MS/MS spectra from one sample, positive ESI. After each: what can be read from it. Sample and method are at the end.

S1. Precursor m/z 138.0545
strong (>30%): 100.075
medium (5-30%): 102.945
The ion is C7H8NO2+. A better scan would help confirm this. Much of the strong signal is not assigned to this ion. Observed at 2.4 min.

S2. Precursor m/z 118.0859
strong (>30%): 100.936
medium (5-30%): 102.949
Best ion formula, uncertain: C5H12NO2+. A better scan would help confirm this. Much of the strong signal is not assigned to this ion. Observed at 1.1 min.

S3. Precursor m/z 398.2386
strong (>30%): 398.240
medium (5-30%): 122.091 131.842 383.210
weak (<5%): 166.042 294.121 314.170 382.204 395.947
Best ion formula, uncertain: C21H33N3NaO3+. This ion alone may not settle the call. Observed at 2.7 min.

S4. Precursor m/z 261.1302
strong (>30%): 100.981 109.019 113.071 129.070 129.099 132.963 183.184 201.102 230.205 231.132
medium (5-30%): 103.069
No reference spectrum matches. No formula scored well. Small ions: 129.070 C10H9+, 113.071 C5H9N2O+. Observed at 0.6 min.

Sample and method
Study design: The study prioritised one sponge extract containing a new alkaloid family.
This injection: run type: standard; method: UPLC-QTOF MS/MS, Agilent 6545
Data set: Marine Specimens Lab
